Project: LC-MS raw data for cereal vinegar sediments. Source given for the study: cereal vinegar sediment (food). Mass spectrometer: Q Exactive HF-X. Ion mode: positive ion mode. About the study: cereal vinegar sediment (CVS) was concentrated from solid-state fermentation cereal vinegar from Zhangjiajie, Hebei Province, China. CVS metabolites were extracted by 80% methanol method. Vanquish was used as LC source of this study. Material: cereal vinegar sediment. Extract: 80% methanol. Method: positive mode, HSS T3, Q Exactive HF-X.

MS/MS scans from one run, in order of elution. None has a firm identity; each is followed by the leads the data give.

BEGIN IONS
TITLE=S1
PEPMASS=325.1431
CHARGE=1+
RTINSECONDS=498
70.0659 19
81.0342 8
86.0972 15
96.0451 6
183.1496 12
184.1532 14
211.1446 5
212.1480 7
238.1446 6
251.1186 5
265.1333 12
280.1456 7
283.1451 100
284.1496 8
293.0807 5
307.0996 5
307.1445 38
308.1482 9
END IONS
By mass alone: 96.0451 C5H6NO+, 86.0972 C5H12N+, 81.0342 C5H5O+, 70.0659 C4H8N+. Often a marker: 70.0659 (proline immonium); isomers are possible.

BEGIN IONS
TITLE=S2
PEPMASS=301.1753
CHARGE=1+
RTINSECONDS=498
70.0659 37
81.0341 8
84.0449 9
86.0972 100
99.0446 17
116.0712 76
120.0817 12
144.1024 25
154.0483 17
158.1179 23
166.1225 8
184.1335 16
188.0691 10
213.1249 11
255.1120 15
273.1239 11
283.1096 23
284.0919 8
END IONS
Ion C14H25N2O5+, likely [M+H]+ of C14H24N2O5; structure open. Class: Carboxylic acids and derivatives.
Annotated peaks: m/z 255.1120 C12H17NO5+• | m/z 213.1249 C10H17N2O3+ (C4H8O2 lost) | m/z 184.1335 C10H18NO2+ | m/z 166.1225 C10H16NO+ | m/z 158.1179 C8H16NO2+ | m/z 144.1024 C7H14NO2+ | m/z 120.0817 C8H10N+ | m/z 116.0712 C5H10NO2+ | m/z 99.0446 C5H7O2+ | m/z 86.0972 C5H12N+ | m/z 84.0449 C4H6NO+ | m/z 81.0341 C5H5O+ | m/z 70.0659 C4H8N+

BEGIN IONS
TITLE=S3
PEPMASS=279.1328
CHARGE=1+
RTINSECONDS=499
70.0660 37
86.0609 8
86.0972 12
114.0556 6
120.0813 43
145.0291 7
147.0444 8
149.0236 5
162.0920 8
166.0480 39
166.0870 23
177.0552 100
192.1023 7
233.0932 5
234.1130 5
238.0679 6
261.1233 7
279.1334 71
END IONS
By mass alone: 166.0870 C9H12NO2+, 149.0236 C8H5O3+, 120.0813 C8H10N+, 114.0556 C5H8NO2+, 86.0972 C5H12N+, 86.0609 C4H8NO+, 70.0660 C4H8N+. Often a marker: 120.0813 (phenylalanine immonium), 70.0660 (proline immonium); isomers are possible.

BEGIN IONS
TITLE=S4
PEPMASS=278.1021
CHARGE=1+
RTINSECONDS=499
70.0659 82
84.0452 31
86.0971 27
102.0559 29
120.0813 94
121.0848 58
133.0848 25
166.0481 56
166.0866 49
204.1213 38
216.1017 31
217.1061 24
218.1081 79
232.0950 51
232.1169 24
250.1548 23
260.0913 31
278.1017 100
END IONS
By mass alone: 120.0813 C8H10N+, 102.0559 C4H8NO2+, 86.0971 C5H12N+, 84.0452 C4H6NO+, 70.0659 C4H8N+. Often a marker: 120.0813 (phenylalanine immonium), 86.0971 (leucine or isoleucine immonium), 84.0452 (glutamate or glutamine fragment); isomers are possible.

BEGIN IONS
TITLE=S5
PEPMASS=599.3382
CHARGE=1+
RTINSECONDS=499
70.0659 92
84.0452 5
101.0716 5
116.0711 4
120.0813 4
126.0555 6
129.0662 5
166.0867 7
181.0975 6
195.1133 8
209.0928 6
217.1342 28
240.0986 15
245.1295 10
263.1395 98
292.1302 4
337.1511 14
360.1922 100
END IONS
By mass alone: 126.0555 C6H8NO2+, 101.0716 C4H9N2O+, 84.0452 C4H6NO+, 70.0659 C4H8N+. Often a marker: 70.0659 (proline immonium); isomers are possible.

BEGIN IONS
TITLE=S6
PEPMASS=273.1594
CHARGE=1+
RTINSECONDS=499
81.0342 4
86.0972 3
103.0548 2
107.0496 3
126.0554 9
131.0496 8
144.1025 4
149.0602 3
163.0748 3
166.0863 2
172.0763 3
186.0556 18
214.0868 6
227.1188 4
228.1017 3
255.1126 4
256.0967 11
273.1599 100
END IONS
Likely metal adduct ion.

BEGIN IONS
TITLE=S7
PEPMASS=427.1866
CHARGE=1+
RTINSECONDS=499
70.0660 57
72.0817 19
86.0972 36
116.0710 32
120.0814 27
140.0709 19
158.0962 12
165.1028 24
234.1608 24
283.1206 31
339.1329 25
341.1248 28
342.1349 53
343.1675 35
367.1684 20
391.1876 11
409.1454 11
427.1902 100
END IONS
Ion formula probably C23H27N2O6+. Another ion of the same compound would help confirm this.
Annotated peaks: m/z 427.1902 C23H27N2O6+ (precursor) | m/z 343.1675 C19H23N2O4+ (C4H4O2 lost) | m/z 342.1349 C19H20NO5+ (C4H7NO lost) | m/z 283.1206 C17H17NO3+• | m/z 165.1028 C9H13N2O+ | m/z 158.0962 C11H12N+ | m/z 140.0709 C7H10NO2+ | m/z 120.0814 C8H10N+ | m/z 116.0710 C5H10NO2+ | m/z 86.0972 C5H12N+ | m/z 72.0817 C4H10N+ | m/z 70.0660 C4H8N+

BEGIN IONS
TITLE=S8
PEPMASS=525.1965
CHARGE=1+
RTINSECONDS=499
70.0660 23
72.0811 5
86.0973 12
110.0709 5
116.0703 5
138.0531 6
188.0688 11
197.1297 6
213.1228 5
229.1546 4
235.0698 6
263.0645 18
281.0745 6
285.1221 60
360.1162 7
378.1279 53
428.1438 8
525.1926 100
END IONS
By mass alone: 86.0973 C5H12N+, 72.0811 C4H10N+, 70.0660 C4H8N+. Often a marker: 86.0973 (leucine or isoleucine immonium), 70.0660 (proline immonium); isomers are possible.

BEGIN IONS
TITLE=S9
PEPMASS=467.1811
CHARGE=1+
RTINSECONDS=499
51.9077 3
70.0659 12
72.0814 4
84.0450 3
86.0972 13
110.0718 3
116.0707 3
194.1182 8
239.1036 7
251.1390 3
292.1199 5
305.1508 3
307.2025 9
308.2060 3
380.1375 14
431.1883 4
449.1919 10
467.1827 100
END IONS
By mass alone: 116.0707 C5H10NO2+, 110.0718 C5H8N3+, 86.0972 C5H12N+, 84.0450 C4H6NO+, 72.0814 C4H10N+, 70.0659 C4H8N+. Often a marker: 110.0718 (histidine immonium), 86.0972 (leucine or isoleucine immonium), 84.0450 (glutamate or glutamine fragment); isomers are possible.

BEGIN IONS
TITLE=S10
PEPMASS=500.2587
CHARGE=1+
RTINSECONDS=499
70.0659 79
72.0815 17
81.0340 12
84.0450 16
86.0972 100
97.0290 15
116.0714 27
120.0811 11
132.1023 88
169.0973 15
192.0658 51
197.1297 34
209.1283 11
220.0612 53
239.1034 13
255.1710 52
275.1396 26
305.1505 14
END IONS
By mass alone: 132.1023 C6H14NO2+, 120.0811 C8H10N+, 116.0714 C5H10NO2+, 97.0290 C5H5O2+, 86.0972 C5H12N+, 84.0450 C4H6NO+, 81.0340 C5H5O+, 72.0815 C4H10N+, 70.0659 C4H8N+. Often a marker: 86.0972 (leucine or isoleucine immonium), 84.0450 (glutamate or glutamine fragment), 70.0659 (proline immonium); isomers are possible.

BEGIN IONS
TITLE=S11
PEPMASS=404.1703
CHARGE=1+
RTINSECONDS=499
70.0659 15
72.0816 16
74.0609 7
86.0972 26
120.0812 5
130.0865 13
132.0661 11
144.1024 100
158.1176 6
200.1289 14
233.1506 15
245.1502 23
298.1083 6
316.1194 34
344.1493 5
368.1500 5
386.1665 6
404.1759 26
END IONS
By mass alone: 144.1024 C7H14NO2+, 132.0661 C5H10NO3+, 130.0865 C6H12NO2+, 120.0812 C8H10N+, 86.0972 C5H12N+, 74.0609 C3H8NO+, 70.0659 C4H8N+. Often a marker: 86.0972 (leucine or isoleucine immonium), 70.0659 (proline immonium); isomers are possible.

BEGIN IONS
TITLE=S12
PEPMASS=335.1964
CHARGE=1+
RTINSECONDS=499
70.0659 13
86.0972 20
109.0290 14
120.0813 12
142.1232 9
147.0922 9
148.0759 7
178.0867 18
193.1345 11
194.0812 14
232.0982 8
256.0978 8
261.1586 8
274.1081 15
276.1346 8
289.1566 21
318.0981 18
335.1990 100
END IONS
Mass differences fit C2H6O to 289.1566. By mass alone: 148.0759 C9H10NO+, 147.0922 C9H11N2+, 142.1232 C8H16NO+, 120.0813 C8H10N+, 109.0290 C6H5O2+, 86.0972 C5H12N+, 70.0659 C4H8N+. Often a marker: 120.0813 (phenylalanine immonium), 86.0972 (leucine or isoleucine immonium), 70.0659 (proline immonium); isomers are possible.

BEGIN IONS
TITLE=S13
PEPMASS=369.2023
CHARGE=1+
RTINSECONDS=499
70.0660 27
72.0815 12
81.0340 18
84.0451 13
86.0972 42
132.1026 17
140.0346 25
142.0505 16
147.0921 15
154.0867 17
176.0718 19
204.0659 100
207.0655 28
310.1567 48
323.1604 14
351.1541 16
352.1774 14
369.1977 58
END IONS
Likely metal adduct ion.

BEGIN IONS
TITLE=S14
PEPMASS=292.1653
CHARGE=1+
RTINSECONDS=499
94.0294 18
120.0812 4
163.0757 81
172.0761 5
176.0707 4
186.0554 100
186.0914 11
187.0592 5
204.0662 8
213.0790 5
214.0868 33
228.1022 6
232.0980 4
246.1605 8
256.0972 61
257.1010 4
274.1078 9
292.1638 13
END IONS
Ion formula probably C15H22N3O3+. Some main peaks are unassigned, so the spectrum may be mixed.

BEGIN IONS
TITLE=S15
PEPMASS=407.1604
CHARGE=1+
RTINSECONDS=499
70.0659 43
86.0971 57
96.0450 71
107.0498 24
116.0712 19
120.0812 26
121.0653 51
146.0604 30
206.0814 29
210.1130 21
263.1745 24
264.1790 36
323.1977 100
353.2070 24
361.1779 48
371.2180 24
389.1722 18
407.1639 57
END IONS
By mass alone: 121.0653 C8H9O+, 120.0812 C8H10N+, 116.0712 C5H10NO2+, 107.0498 C7H7O+, 96.0450 C5H6NO+, 86.0971 C5H12N+, 70.0659 C4H8N+. Often a marker: 120.0812 (phenylalanine immonium), 86.0971 (leucine or isoleucine immonium), 70.0659 (proline immonium); isomers are possible.

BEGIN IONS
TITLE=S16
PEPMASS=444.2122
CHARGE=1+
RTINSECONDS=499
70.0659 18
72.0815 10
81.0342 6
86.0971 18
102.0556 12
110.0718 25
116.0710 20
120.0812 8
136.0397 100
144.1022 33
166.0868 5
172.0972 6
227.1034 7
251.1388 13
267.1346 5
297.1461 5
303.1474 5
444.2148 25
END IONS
Ion C23H30N3O6+, likely [M+H]+ of C23H29N3O6; structure open.
Annotated peaks: m/z 444.2148 C23H30N3O6+ (precursor) | m/z 297.1461 C14H21N2O5+ | m/z 267.1346 C13H19N2O4+ | m/z 227.1034 C10H15N2O4+ | m/z 172.0972 C8H14NO3+ | m/z 166.0868 C9H12NO2+ | m/z 144.1022 C7H14NO2+ | m/z 136.0397 C7H6NO2+ | m/z 120.0812 C8H10N+ | m/z 116.0710 C5H10NO2+ | m/z 110.0718 C5H8N3+ | m/z 102.0556 C4H8NO2+ | m/z 86.0971 C5H12N+ | m/z 81.0342 C5H5O+ | m/z 72.0815 C4H10N+ | m/z 70.0659 C4H8N+

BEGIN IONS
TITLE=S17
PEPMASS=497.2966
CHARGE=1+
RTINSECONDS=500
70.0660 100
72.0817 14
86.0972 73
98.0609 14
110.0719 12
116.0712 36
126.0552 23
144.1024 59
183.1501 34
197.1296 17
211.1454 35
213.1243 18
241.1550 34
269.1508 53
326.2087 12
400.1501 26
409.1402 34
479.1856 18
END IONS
Ion formula probably C24H41N4O7+.
Annotated peaks: m/z 326.2087 C16H28N3O4+ | m/z 269.1508 C13H21N2O4+ | m/z 241.1550 C12H21N2O3+ | m/z 213.1243 C10H17N2O3+ | m/z 211.1454 C11H19N2O2+ | m/z 197.1296 C10H17N2O2+ | m/z 183.1501 C10H19N2O+ | m/z 144.1024 C7H14NO2+ | m/z 126.0552 C6H8NO2+ | m/z 116.0712 C5H10NO2+ | m/z 110.0719 C5H8N3+ | m/z 98.0609 C5H8NO+ | m/z 86.0972 C5H12N+ | m/z 72.0817 C4H10N+ | m/z 70.0660 C4H8N+

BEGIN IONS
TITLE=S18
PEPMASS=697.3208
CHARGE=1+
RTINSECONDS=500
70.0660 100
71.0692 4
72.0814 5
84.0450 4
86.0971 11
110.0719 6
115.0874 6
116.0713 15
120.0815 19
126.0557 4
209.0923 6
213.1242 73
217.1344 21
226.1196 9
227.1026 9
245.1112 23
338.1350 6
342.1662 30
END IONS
Ion formula probably C34H45N6O10+.
Annotated peaks: m/z 342.1662 C13H22N6O5+• | m/z 226.1196 C10H16N3O3+ | m/z 217.1344 C13H17N2O+ | m/z 213.1242 C10H17N2O3+ | m/z 209.0923 C10H13N2O3+ | m/z 126.0557 C6H8NO2+ | m/z 120.0815 C8H10N+ | m/z 116.0713 C5H10NO2+ | m/z 115.0874 C5H11N2O+ | m/z 110.0719 C5H8N3+ | m/z 86.0971 C5H12N+ | m/z 84.0450 C4H6NO+ | m/z 72.0814 C4H10N+ | m/z 70.0660 C4H8N+

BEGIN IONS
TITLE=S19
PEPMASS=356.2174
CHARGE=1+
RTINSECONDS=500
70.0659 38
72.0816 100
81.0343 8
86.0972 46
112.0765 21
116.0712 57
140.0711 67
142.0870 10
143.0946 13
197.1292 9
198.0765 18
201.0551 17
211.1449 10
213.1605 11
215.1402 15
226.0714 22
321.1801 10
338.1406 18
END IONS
Ion formula probably C17H30N3O5+.
Annotated peaks: m/z 226.0714 C10H12NO5+ | m/z 215.1402 C10H19N2O3+ | m/z 213.1605 C11H21N2O2+ | m/z 211.1449 C11H19N2O2+ | m/z 198.0765 C9H12NO4+ | m/z 197.1292 C10H17N2O2+ | m/z 142.0870 C7H12NO2+ | m/z 140.0711 C7H10NO2+ | m/z 116.0712 C5H10NO2+ | m/z 112.0765 C6H10NO+ | m/z 86.0972 C5H12N+ | m/z 81.0343 C5H5O+ | m/z 72.0816 C4H10N+ | m/z 70.0659 C4H8N+

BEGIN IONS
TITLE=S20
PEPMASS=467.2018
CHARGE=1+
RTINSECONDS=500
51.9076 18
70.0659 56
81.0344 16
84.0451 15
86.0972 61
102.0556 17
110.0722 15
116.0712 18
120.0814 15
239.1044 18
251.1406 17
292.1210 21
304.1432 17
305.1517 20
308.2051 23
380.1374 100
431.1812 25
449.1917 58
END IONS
Mass differences fit C6H10O5 to 305.1517. By mass alone: 120.0814 C8H10N+, 116.0712 C5H10NO2+, 110.0722 C5H8N3+, 102.0556 C4H8NO2+, 86.0972 C5H12N+, 84.0451 C4H6NO+, 81.0344 C5H5O+, 70.0659 C4H8N+. Often a marker: 86.0972 (leucine or isoleucine immonium), 70.0659 (proline immonium); isomers are possible.

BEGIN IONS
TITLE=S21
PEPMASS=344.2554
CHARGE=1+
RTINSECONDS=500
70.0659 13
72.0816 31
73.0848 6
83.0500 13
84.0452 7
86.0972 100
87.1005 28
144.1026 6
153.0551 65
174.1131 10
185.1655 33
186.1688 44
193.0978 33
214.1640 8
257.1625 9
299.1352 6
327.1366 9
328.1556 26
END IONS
Ion formula probably C17H34N3O4+. A better scan would help confirm this.
Annotated peaks: m/z 185.1655 C10H21N2O+ | m/z 174.1131 C8H16NO3+ | m/z 153.0551 C8H9O3+ | m/z 144.1026 C7H14NO2+ | m/z 86.0972 C5H12N+ | m/z 84.0452 C4H6NO+ | m/z 83.0500 C5H7O+ | m/z 72.0816 C4H10N+ | m/z 70.0659 C4H8N+

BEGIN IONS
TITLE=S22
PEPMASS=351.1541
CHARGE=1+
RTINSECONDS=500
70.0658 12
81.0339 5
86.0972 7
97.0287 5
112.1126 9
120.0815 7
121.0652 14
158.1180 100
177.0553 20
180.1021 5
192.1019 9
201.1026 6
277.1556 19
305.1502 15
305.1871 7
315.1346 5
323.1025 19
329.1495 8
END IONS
Ion C17H23N2O6+, likely [M+H]+ of C17H22N2O6; structure open.
Annotated peaks: m/z 315.1346 C17H19N2O4+ (2 H2O lost) | m/z 305.1502 C16H21N2O4+ (CH2O2 lost) | m/z 277.1556 C15H21N2O3+ (C2H2O3 lost) | m/z 201.1026 C12H13N2O+ | m/z 192.1019 C11H14NO2+ | m/z 180.1021 C10H14NO2+ | m/z 177.0553 C10H9O3+ | m/z 158.1180 C8H16NO2+ | m/z 121.0652 C8H9O+ | m/z 120.0815 C8H10N+ | m/z 112.1126 C7H14N+ | m/z 97.0287 C5H5O2+ | m/z 86.0972 C5H12N+ | m/z 81.0339 C5H5O+ | m/z 70.0658 C4H8N+

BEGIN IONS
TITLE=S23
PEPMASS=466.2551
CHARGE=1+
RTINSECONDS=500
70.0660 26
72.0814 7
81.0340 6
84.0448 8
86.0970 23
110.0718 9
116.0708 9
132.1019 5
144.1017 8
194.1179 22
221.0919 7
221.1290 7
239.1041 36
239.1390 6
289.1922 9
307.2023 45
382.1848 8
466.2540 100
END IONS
By mass alone: 116.0708 C5H10NO2+, 110.0718 C5H8N3+, 86.0970 C5H12N+, 84.0448 C4H6NO+, 81.0340 C5H5O+, 72.0814 C4H10N+. Often a marker: 110.0718 (histidine immonium), 86.0970 (leucine or isoleucine immonium), 84.0448 (glutamate or glutamine fragment); isomers are possible.

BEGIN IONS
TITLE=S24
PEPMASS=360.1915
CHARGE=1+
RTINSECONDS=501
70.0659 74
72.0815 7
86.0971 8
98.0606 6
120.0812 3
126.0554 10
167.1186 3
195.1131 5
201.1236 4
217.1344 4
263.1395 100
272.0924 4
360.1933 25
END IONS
[M+H]+ of C19H25N3O4; a weak lead is Pro-Pro-Phe, O=C(O)C(Cc1ccccc1)NC(=O)C1CCCN1C(=O)C1CCCN1 or something close to it.
Annotated peaks: m/z 360.1933 C19H26N3O4+ (precursor) | m/z 263.1395 C14H19N2O3+ (C5H7NO lost) | m/z 201.1236 C9H17N2O3+ | m/z 195.1131 C10H15N2O2+ | m/z 126.0554 C6H8NO2+ | m/z 98.0606 C5H8NO+ | m/z 86.0971 C5H12N+ | m/z 72.0815 C4H10N+ | m/z 70.0659 C4H8N+
Structure candidates for C19H25N3O4 [M+H]+, most likely first: Pro-Pro-Phe, O=C(O)C(Cc1ccccc1)NC(=O)C1CCCN1C(=O)C1CCCN1, p=0.59 | other, p=0.41

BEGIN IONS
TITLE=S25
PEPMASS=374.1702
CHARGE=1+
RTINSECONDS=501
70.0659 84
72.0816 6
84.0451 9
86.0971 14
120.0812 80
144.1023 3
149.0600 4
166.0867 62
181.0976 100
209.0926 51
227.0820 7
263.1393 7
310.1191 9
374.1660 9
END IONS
Ion C19H24N3O5+, likely [M+H]+ of C19H23N3O5; structure open.
Annotated peaks: m/z 310.1191 C17H16N3O3+ (C2H8O2 lost) | m/z 263.1393 C14H19N2O3+ | m/z 227.0820 C13H11N2O2+ | m/z 209.0926 C10H13N2O3+ | m/z 181.0976 C9H13N2O2+ | m/z 166.0867 C9H12NO2+ | m/z 120.0812 C8H10N+ | m/z 86.0971 C5H12N+ | m/z 84.0451 C4H6NO+ | m/z 72.0816 C4H10N+ | m/z 70.0659 C4H8N+
Structure candidates for C19H23N3O5 [M+H]+, most likely first: O=C1CCC(C(=O)N2CCCC2C(=O)NC(Cc2ccccc2)C(=O)O)N1 (in silico), p=0.12 | O=C1CCC(C(=O)NC(Cc2ccccc2)C(=O)N2CCCC2C(=O)O)N1, p=0.05 | other, p=0.83
